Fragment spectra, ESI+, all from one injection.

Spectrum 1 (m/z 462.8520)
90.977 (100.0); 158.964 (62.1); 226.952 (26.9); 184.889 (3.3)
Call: Likely salt cluster ion: C4H8O10Cl2Na6K+. (p = 0.87). Observed at 9.8 min.

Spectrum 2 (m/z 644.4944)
89.060 (100.0) "C4H9O2+"; 133.086 (71.0) "C6H13O3+"; 226.951 (37.9); 158.965 (27.3); 177.112 (25.8) "C8H17O4+"; 90.977 (14.1);
483.397 (7.1); 85.101 (6.9) "C6H13+"; 199.848 (6.7); 219.763 (6.4)
Call: [M+NH4]+ of C32H66O11; a weak lead is CCCCCCCCCCCCOCCOCCOCCOCCOCCOCCOCCOCCOCCOCCO or something close to it. (p = 0.52). Observed at 9.1 min.
Ranked candidates for C32H66O11 [M+NH4]+: CCCCCCCCCCCCOCCOCCOCCOCCOCCOCCOCCOCCOCCOCCO 38%; none of these 62%

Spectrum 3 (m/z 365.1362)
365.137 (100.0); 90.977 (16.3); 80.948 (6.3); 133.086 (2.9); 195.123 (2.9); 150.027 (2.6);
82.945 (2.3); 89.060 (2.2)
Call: Best ion formula, uncertain: C20H22NaO5+. This ion alone may not settle the call. Observed at 5.3 min.

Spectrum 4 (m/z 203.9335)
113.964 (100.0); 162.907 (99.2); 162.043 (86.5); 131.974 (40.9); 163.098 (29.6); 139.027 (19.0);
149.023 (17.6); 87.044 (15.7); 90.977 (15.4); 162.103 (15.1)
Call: Unknown. Observed at 9.4 min.

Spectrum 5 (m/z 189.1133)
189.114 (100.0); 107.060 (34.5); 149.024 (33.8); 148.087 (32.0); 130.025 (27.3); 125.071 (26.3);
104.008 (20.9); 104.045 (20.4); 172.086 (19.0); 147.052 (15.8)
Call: Best ion formula, uncertain: C10H13N4+. Possibly formed in the source. Observed at 8.9 min.

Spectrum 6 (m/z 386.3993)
386.399 (100.0) "precursor"; 246.243 (16.3) "C14H32NO2+"; 90.977 (6.6); 228.231 (6.0); 271.286 (3.9); 342.375 (3.3) "C22H48NO+";
257.214 (3.2)
Call: C24H52NO2+; most likely C24H52NO2 as [M]+. No structure assigned. (p = 0.84). Observed at 9.0 min.
Ranked candidates for C24H52NO2 [M]+: didecyl-bis(2-hydroxyethyl)azanium, CCCCCCCCCC[N+](CCO)(CCO)CCCCCCCCCC 48%; didecyl-(2,3-dihydroxypropyl)-methylazanium, CCCCCCCCCC[N+](C)(CCCCCCCCCC)CC(O)CO 15%; none of these 37%

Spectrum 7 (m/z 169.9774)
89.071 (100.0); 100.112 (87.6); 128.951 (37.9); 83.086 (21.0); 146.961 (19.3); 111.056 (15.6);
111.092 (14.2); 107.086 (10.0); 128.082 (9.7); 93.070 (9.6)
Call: No annotation. Observed at 9.3 min.

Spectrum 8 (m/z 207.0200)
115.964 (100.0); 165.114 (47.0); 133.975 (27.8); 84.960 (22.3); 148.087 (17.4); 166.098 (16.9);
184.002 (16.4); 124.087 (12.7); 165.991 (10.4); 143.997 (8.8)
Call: No annotation. Observed at 5.9 min.

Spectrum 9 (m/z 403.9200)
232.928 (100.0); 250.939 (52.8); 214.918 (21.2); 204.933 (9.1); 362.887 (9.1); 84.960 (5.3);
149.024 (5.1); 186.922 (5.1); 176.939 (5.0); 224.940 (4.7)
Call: Likely inorganic or metal-containing ion. (p = 0.80). Observed at 6.3 min.

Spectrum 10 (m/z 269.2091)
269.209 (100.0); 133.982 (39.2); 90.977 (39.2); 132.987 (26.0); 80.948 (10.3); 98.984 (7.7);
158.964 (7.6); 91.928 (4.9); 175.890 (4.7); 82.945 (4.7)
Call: Likely inorganic or metal-containing ion. (p = 0.80). Observed at 5.3 min.

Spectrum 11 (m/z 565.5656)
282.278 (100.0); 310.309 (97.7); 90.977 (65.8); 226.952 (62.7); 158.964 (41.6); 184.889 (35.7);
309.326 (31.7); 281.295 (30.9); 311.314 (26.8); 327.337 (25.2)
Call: [M+H]+ of C36H72N2O2; a weak lead is N-[2-(hexadecanoylamino)ethyl]octadecanamide, CCCCCCCCCCCCCCCCCC(=O)NCCNC(=O)CCCCCCCCCCCCCCC or something close to it. Observed at 9.8 min.

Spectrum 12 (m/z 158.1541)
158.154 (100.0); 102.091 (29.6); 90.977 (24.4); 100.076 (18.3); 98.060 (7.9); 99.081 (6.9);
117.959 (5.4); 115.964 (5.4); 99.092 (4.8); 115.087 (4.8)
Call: C9H20NO+; most likely C9H19NO as [M+H]+. No structure assigned. Observed at 9.6 min.

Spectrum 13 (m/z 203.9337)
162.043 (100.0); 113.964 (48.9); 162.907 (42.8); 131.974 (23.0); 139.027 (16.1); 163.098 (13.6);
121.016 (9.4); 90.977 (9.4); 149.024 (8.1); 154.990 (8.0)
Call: No confident match or formula. Observed at 5.6 min.

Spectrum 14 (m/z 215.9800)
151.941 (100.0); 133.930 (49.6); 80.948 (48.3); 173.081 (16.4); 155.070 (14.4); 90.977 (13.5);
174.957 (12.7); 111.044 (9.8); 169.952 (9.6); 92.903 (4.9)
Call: Likely inorganic or metal-containing ion. (p = 0.80). Observed at 5.9 min.

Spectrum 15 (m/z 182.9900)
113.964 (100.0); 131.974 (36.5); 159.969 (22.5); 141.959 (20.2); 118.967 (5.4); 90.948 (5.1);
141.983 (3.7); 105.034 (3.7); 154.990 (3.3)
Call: Likely inorganic or metal-containing ion. (p = 0.80). Observed at 9.2 min.

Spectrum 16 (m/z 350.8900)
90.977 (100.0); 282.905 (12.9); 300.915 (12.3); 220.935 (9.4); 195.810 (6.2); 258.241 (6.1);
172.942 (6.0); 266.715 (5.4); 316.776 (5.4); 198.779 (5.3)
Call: Likely inorganic or metal-containing ion. (p = 0.80). Observed at 7.7 min.

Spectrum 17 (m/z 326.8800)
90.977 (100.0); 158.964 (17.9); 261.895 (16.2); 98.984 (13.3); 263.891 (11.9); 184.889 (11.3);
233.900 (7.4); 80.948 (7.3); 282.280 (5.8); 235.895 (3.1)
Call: Likely inorganic or metal-containing ion. (p = 0.80). Observed at 9.4 min.

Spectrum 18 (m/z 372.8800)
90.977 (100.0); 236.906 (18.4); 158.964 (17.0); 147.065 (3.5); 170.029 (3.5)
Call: Likely inorganic or metal-containing ion. (p = 0.80). Observed at 5.3 min.

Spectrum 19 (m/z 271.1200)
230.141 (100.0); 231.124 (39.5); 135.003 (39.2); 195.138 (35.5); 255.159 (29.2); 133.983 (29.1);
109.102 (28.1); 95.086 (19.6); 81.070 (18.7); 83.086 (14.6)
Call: Unknown. Observed at 5.2 min.

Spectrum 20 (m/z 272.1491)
272.150 (100.0) "precursor"; 230.140 (52.1) "C12H16N5+"; 231.124 (21.1) "C12H15N4O+"; 124.087 (19.0) "C6H10N3+"; 148.087 (13.7) "C8H10N3+"; 184.889 (10.1);
189.113 (9.8) "C10H13N4+"; 231.143 (6.0); 149.071 (5.4) "C8H9N2O+"; 213.113 (4.6) "C12H13N4+"
Call: Best ion formula, uncertain: C14H18N5O+. This ion alone may not settle the call. (p = 0.87). Observed at 9.8 min.

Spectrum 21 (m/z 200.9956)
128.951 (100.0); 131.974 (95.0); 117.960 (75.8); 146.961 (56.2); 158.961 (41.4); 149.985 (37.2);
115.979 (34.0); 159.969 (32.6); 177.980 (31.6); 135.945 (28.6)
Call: Likely inorganic or metal-containing ion. (p = 0.80). Observed at 10.0 min.

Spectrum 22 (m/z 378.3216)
156.138 (100.0) "C9H18NO+"; 151.097 (80.1) "C6H15O4+"; 89.060 (67.4); 179.091 (42.1) "C7H15O5+"; 85.101 (27.5) "C6H13+"; 184.889 (24.5);
133.086 (16.3); 161.081 (14.8) "C7H13O4+"; 157.142 (10.7); 100.076 (7.1)
Call: Best ion formula, uncertain: C20H44NO5+. (p = 0.64). Observed at 9.5 min.

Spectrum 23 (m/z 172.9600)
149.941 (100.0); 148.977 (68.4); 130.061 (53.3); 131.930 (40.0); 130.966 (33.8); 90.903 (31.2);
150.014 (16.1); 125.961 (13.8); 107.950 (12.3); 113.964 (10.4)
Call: Likely inorganic or metal-containing ion. (p = 0.80). Observed at 10.0 min.

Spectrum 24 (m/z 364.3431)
89.060 (100.0); 151.097 (90.8) "C6H15O4+"; 184.889 (67.0); 90.977 (51.8); 149.023 (37.7); 158.964 (36.6);
133.086 (23.0); 85.101 (20.1) "C6H13+"; 347.316 (18.2) "C20H43O4+"; 152.100 (9.7)
Call: Best ion formula, uncertain: C20H46NO4+. (p = 0.61). Observed at 9.5 min.
Ranked candidates for C20H42O4 [M+NH4]+: 2-[2-(2-tetradecoxyethoxy)ethoxy]ethanol, CCCCCCCCCCCCCCOCCOCCOCCO 38%; none of these 62%

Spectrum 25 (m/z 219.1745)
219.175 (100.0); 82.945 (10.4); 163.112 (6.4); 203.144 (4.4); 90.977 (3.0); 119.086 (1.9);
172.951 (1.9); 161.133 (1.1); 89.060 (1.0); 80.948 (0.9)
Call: Ion formula C15H23O+; adduct and structure open. Observed at 8.9 min.

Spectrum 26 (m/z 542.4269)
89.060 (100.0) "C4H9O2+"; 133.086 (73.1) "C6H13O3+"; 200.953 (25.8); 177.113 (23.3) "C8H17O4+"; 85.101 (18.5) "C6H13+"; 525.399 (7.2) "C27H57O9+";
90.977 (5.4); 371.230 (4.6); 386.227 (3.7)
Call: [M+NH4]+ of C27H56O9; a weak lead is CCCCCCCCCCCOCCOCCOCCOCCOCCOCCOCCOCCO or something close to it. Class: Organooxygen compounds. (p = 0.51). Observed at 9.0 min.
Ranked candidates for C27H56O9 [M+NH4]+: CCCCCCCCCCCOCCOCCOCCOCCOCCOCCOCCOCCO 35%; none of these 65%

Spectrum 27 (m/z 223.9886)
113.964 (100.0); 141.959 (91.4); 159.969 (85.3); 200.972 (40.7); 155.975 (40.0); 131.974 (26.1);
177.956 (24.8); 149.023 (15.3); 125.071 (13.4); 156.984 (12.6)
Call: Likely inorganic or metal-containing ion. (p = 0.80). Observed at 9.0 min.

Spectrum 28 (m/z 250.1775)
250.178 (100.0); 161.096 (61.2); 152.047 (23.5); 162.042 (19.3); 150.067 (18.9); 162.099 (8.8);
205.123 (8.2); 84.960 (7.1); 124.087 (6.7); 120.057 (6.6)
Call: No confident match or formula. Observed at 8.1 min.

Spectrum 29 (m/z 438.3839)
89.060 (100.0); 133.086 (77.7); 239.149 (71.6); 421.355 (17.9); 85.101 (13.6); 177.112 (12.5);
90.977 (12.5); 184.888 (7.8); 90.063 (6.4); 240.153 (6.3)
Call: Not annotated. Observed at 9.3 min.

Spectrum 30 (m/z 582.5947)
282.278 (100.0) "C18H36NO+"; 281.295 (38.5) "C18H37N2+"; 299.305 (28.9) "C18H39N2O+"; 537.535 (24.4) "C34H69N2O2+"; 283.282 (21.8); 538.540 (12.9);
184.889 (4.8); 300.308 (3.1)
Call: Likely N-[2-(hexadecanoylamino)ethyl]octadecanamide, CCCCCCCCCCCCCCCCCC(=O)NCCNC(=O)CCCCCCCCCCCCCCC or a close isomer (C36H72N2O2, [M+NH4]+). (p = 0.71). Observed at 9.4 min.
Ranked candidates for C36H72N2O2 [M+NH4]+: N-[2-(hexadecanoylamino)ethyl]octadecanamide, CCCCCCCCCCCCCCCCCC(=O)NCCNC(=O)CCCCCCCCCCCCCCC 71%; none of these 29%

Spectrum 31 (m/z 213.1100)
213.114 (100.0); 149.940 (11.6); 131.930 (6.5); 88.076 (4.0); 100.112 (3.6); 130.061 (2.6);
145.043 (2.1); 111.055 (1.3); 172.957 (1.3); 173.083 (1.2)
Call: Likely inorganic or metal-containing ion. (p = 0.80). Observed at 9.5 min.

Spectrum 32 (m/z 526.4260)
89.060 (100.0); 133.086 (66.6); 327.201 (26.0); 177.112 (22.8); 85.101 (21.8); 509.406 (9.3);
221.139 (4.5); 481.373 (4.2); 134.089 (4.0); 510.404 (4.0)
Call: No annotation. Observed at 5.5 min.

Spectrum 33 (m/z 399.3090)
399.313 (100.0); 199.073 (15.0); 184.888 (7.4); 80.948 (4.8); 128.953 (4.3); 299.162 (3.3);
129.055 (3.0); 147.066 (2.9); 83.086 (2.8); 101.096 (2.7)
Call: Not annotated. Observed at 9.3 min.

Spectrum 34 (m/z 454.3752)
89.060 (100.0) "C4H9O2+"; 133.086 (60.4) "C6H13O3+"; 283.175 (29.3) "C12H27O7+"; 437.347 (17.9) "C23H49O7+"; 85.101 (16.8) "C6H13+"; 177.112 (14.9) "C8H17O4+";
413.266 (8.6); 90.977 (7.2); 117.091 (5.6) "C6H13O2+"; 438.350 (3.5)
Call: [M+NH4]+ of C23H48O7; a weak lead is CCCCCCCCCCCOCCOCCOCCOCCOCCOCCO or something close to it. Class: Organooxygen compounds. (p = 0.52). Observed at 9.0 min.
Ranked candidates for C23H48O7 [M+NH4]+: CCCCCCCCCCCOCCOCCOCCOCCOCCOCCO 38%; none of these 62%

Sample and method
MS platform: Q Exactive
Study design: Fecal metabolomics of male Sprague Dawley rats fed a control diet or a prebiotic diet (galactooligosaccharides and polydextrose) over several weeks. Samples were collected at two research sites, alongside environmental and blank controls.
This injection: run type: blank
Data set: ONR RatStudy
Tags: Sleep Deprivation
